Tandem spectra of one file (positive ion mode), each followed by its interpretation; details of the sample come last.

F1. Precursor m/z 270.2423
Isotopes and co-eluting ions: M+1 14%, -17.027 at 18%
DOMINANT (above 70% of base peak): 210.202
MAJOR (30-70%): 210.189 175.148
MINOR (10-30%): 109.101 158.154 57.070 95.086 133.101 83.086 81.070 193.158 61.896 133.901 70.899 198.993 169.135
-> The ion is C16H32NO2+. RT = 25.0 min CE 30.

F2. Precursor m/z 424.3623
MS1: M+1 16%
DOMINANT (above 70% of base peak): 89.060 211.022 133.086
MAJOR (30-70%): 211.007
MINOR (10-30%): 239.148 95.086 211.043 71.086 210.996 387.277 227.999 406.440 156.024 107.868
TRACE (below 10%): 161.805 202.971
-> Tentative composition C22H50NO6+. This spectrum alone may not be enough to confirm it. Estimated probability 0.74. RT = 24.9 min CE 30.
Candidates for C22H46O6 [M+NH4]+, with the chance of each: Laureth-5, CCCCCCCCCCCCOCCOCCOCCOCCOCCO: 15%; CCCCCCCCCCC(C)OCCOCCOCCOCCOCCO: 13%; CCCCCCCCCC(CC)OCCOCCOCCOCCOCCO: 6%; something else: 66%

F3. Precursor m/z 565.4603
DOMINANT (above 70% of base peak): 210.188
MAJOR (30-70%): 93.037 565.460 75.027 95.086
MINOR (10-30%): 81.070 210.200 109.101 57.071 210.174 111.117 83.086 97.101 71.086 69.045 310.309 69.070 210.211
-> Small ions: 111.117 C8H15+, 109.101 C8H13+, 95.086 C7H11+, 83.086 C6H11+, 81.070 C6H9+. No formula scored well. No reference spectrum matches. The spectrum may be mixed. RT = 25.0 min CE 30.

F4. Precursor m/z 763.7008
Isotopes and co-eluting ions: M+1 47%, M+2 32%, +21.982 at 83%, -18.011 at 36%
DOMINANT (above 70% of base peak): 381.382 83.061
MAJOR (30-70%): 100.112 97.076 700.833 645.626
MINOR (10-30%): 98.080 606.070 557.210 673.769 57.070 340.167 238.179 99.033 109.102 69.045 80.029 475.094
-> Small ions: 109.102 C8H13+, 100.112 C6H14N+, 97.076 C5H9N2+, 83.061 C4H7N2+, 57.070 C4H9+. No formula scored well. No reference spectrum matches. RT = 25.0 min CE 30.

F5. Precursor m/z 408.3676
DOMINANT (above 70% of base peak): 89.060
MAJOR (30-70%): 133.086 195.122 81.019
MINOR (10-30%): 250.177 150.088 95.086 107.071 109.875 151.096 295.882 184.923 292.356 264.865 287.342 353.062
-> Tentative composition C22H50NO5+. This spectrum alone may not be enough to confirm it. Estimated probability 0.71. The spectrum may be mixed. RT = 24.9 min CE 30.
Candidates for C22H46O5 [M+NH4]+, with the chance of each: 2-[2-[2-(2-tetradecoxyethoxy)ethoxy]ethoxy]ethanol, CCCCCCCCCCCCCCOCCOCCOCCOCCO: 19%; something else: 81%

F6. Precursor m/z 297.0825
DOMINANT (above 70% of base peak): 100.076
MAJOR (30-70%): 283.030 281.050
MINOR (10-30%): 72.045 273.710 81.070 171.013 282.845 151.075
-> Small ions: 100.076 C5H10NO+, 81.070 C6H9+, 72.045 C3H6NO+. No formula scored well. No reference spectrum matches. RT = 24.9 min CE 30.

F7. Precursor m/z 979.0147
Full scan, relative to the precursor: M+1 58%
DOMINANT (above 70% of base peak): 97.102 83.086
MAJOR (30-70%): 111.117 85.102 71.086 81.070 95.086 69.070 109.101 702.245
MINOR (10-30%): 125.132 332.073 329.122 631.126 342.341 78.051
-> Small ions: 111.117 C8H15+, 97.102 C7H13+, 85.102 C6H13+, 83.086 C6H11+, 71.086 C5H11+. No formula scored well. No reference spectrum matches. RT = 24.9 min CE 30.

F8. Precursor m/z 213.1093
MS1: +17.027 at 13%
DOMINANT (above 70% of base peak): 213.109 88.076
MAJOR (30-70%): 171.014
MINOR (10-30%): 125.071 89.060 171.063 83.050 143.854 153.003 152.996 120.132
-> Precursor loses C3H6 to 171.063. Small ions: 89.060 C4H9O2+. Possible markers: 89.060 (polyethylene glycol unit). No formula scored well. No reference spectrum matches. RT = 25.0 min CE 30.

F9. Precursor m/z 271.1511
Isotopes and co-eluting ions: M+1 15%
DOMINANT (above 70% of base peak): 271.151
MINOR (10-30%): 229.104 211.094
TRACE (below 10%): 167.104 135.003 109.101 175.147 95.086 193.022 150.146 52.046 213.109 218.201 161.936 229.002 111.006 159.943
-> Precursor loses C3H6 to 229.104. Small ions: 109.101 C8H13+, 95.086 C7H11+. No formula scored well. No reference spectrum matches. RT = 25.0 min CE 30.

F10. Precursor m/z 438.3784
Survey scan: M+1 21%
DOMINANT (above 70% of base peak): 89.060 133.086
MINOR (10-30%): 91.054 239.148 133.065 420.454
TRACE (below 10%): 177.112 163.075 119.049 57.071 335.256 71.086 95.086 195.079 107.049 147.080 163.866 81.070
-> C23H52NO6+; most likely C23H48O6 as [M+NH4]+. No structure assigned. Likely class: Organooxygen compounds. Estimated probability 0.87. RT = 24.9 min CE 30.
Candidates for C23H48O6 [M+NH4]+, with the chance of each: 2-[2-[2-[2-(2-tridecoxyethoxy)ethoxy]ethoxy]ethoxy]ethanol, CCCCCCCCCCCCCOCCOCCOCCOCCOCCO: 19%; CCCCCCCCCCCC(C)OCCOCCOCCOCCOCCO (in silico): 13%; something else: 68%

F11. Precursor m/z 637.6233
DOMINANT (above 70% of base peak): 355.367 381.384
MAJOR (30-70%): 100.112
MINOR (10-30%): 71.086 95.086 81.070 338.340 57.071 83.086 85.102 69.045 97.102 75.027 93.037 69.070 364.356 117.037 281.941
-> C40H81N2O3+; most likely C40H80N2O3 as [M+H]+. No structure assigned. Likely class: Fatty Acyls. Estimated probability 0.77. The spectrum may be mixed. RT = 24.9 min CE 30.

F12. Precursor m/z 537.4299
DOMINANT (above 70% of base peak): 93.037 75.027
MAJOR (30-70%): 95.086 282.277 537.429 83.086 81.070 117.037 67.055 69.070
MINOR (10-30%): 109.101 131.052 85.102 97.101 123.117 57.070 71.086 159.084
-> Small ions: 95.086 C7H11+, 83.086 C6H11+, 81.070 C6H9+, 69.070 C5H9+, 67.055 C5H7+. No formula scored well. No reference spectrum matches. The spectrum may be mixed. RT = 24.9 min CE 30.

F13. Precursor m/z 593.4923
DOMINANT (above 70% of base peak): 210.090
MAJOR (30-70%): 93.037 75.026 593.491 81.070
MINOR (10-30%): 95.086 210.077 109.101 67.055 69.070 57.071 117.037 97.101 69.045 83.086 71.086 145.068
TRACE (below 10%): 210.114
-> Small ions: 109.101 C8H13+, 97.101 C7H13+, 95.086 C7H11+, 81.070 C6H9+, 69.070 C5H9+. No formula scored well. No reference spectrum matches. The spectrum may be mixed. RT = 24.9 min CE 30.

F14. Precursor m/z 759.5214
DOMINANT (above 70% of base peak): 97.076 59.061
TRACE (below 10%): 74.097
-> Small ions: 97.076 C5H9N2+, 74.097 C4H12N+. No formula scored well. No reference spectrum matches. The spectrum may be mixed. RT = 24.9 min CE 30.

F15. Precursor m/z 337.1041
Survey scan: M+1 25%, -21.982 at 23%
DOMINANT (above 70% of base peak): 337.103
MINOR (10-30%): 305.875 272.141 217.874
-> Tentative composition C18H18NaO5+. Another ion of the same compound would help confirm this. RT = 25.0 min CE 30.

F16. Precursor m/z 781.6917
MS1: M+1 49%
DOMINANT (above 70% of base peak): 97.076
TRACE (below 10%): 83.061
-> Small ions: 97.076 C5H9N2+, 83.061 C4H7N2+. No formula scored well. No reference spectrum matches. RT = 25.0 min CE 30.

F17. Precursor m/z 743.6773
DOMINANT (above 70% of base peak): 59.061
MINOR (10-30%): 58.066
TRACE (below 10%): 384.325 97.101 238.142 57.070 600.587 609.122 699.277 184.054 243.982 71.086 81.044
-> Small ions: 97.101 C7H13+, 57.070 C4H9+. No formula scored well. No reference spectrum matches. RT = 24.9 min CE 30.

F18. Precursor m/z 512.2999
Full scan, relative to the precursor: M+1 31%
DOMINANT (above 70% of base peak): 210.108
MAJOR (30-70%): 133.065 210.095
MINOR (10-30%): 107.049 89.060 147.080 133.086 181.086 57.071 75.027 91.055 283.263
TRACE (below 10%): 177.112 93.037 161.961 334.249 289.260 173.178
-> Small ions: 133.086 C6H13O3+, 107.049 C7H7O+, 91.055 C7H7+, 89.060 C4H9O2+. Possible markers: 133.086 (polyethylene glycol unit), 89.060 (polyethylene glycol unit). No formula scored well. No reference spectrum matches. RT = 24.9 min CE 30.

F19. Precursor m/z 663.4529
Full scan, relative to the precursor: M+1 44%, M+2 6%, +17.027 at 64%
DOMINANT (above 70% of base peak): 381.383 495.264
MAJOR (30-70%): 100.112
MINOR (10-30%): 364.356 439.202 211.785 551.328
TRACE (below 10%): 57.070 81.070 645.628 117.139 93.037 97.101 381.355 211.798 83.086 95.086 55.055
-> C42H64O4P+; most likely C42H63O4P as [M+H]+. No structure assigned. RT = 24.9 min CE 30.

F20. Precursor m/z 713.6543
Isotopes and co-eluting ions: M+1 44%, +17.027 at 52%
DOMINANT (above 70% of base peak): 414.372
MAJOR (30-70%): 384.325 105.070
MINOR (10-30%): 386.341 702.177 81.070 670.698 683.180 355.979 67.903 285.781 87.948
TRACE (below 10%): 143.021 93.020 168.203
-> Small ions: 105.070 C8H9+, 81.070 C6H9+. No formula scored well. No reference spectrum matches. RT = 24.9 min CE 30.

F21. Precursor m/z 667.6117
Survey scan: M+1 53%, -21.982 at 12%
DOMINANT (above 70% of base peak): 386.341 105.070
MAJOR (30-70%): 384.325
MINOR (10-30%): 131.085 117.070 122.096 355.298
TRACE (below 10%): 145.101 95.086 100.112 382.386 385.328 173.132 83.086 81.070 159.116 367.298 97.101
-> Small ions: 145.101 C11H13+, 131.085 C10H11+, 122.096 C8H12N+, 117.070 C9H9+, 105.070 C8H9+. No formula scored well. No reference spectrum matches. RT = 24.9 min CE 30.

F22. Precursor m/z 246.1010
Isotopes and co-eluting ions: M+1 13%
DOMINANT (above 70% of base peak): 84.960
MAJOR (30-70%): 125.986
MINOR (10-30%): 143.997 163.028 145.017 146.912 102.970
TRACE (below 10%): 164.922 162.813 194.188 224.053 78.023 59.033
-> Likely calcium adduct ion: CaC9H20NO4+. Estimated probability 0.85. RT = 25.0 min CE 30.

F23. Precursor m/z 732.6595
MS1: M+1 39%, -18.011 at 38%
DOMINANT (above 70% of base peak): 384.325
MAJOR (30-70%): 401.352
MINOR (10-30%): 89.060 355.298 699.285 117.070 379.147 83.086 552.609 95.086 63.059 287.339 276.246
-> Small ions: 117.070 C9H9+, 95.086 C7H11+, 89.060 C4H9O2+, 83.086 C6H11+. Possible markers: 89.060 (polyethylene glycol unit). No formula scored well. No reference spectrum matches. RT = 24.9 min CE 30.

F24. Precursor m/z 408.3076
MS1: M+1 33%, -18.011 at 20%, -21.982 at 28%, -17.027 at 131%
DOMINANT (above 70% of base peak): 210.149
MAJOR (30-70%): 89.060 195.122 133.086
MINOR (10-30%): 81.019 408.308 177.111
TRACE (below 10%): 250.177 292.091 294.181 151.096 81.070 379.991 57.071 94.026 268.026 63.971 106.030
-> Small ions: 151.096 C6H15O4+, 133.086 C6H13O3+, 89.060 C4H9O2+, 81.070 C6H9+. Possible markers: 133.086 (polyethylene glycol unit), 89.060 (polyethylene glycol unit). No formula scored well. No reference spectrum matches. RT = 24.9 min CE 30.

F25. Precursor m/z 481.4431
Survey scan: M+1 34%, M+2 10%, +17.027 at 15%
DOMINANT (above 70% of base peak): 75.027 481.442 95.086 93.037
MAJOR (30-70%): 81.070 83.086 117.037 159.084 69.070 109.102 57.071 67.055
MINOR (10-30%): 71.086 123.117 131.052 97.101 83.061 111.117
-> Small ions: 109.102 C8H13+, 95.086 C7H11+, 83.086 C6H11+, 81.070 C6H9+, 69.070 C5H9+. Formula candidates: C31H61OS+, score 0.58. If right, neutral C31H60OS, [M+H]+. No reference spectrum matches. RT = 24.9 min CE 30.

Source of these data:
MS platform: Thermo Q Exactive HF-X Orbitrap
Study design: Lipidomics of plasma lipoprotein fractions separated by size exclusion chromatography from transgenic mice carrying human PNPLA3 I148M or wild-type PNPLA3. The aim is to compare triglyceride abundance across VLDL fractions to assess VLDL secretion differences.
Preparation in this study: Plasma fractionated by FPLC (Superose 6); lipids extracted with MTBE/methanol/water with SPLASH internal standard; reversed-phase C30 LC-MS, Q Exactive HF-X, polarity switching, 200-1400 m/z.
Run type: pooled QC
Method: reversed phase C30, polarity switching
Sample: sample source: Plasma VLDL Fraction; material: Blood (plasma)
Data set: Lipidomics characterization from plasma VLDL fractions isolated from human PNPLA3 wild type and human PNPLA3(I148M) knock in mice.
